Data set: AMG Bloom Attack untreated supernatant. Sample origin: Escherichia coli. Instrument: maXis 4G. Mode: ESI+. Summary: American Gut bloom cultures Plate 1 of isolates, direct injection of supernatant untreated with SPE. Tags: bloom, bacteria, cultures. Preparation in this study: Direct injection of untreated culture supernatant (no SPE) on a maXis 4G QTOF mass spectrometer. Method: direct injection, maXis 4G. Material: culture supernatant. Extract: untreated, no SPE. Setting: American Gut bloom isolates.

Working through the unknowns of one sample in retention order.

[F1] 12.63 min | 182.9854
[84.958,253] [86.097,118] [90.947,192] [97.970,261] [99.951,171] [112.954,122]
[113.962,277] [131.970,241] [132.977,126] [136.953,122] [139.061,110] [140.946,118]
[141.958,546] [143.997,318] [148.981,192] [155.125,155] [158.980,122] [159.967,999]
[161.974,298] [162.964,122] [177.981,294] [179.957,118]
Likely inorganic or metal-containing ion.

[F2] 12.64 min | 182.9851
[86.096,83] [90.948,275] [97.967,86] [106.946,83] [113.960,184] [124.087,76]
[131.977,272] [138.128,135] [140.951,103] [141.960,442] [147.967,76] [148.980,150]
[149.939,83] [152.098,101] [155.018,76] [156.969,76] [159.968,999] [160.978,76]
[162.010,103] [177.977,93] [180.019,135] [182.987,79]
Likely inorganic or metal-containing ion.

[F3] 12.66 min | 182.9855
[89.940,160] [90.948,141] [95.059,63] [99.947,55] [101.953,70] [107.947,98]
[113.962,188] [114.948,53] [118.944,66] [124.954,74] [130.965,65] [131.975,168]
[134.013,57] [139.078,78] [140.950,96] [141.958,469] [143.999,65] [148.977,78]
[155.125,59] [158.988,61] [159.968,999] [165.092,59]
Likely inorganic or metal-containing ion.

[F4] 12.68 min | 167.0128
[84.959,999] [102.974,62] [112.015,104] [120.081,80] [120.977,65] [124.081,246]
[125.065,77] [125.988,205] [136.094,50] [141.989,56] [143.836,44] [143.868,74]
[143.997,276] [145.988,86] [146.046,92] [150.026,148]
Likely inorganic or metal-containing ion. This scan alone may not settle the call.

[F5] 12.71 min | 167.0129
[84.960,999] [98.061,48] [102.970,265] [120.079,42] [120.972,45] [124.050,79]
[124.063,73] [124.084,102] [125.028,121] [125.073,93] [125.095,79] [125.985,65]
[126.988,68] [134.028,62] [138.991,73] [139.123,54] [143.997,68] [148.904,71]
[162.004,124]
Reads as calcium adduct ion (CaC5H7N2O2+). This scan alone may not settle the call.

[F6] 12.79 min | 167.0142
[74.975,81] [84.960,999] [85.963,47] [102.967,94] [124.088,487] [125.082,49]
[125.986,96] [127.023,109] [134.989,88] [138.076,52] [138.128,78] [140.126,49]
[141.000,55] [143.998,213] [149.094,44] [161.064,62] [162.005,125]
Likely inorganic or metal-containing ion. This scan alone may not settle the call.

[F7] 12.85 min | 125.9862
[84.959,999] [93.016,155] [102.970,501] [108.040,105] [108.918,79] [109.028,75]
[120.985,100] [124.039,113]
Reads as calcium adduct ion (CaC3H4NO2+).

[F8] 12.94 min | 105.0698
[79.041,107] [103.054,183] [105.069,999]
Tentative composition C8H9+.

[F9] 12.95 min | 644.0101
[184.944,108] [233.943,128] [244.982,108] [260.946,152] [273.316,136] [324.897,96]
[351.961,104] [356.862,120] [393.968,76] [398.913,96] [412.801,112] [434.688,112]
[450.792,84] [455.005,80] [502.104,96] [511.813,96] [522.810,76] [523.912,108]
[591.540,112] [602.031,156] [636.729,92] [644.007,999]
Likely inorganic or metal-containing ion.

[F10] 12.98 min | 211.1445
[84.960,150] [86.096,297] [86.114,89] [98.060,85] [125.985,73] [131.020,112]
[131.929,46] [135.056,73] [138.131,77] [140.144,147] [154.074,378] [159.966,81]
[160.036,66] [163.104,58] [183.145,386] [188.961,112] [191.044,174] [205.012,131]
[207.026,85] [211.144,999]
Composition C11H19N2O2+; not identified further.

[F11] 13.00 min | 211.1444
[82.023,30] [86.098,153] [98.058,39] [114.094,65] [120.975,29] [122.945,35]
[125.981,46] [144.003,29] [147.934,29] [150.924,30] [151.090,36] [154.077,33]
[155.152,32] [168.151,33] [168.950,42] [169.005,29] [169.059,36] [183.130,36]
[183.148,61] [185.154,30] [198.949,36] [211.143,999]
Composition C11H19N2O2+; not identified further.

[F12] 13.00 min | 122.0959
[79.057,43] [95.049,42] [103.058,116] [105.069,999] [C8H9+] [122.095,362] [C8H12N+ precursor]
Tentative composition C8H12N+. This scan alone may not settle the call.
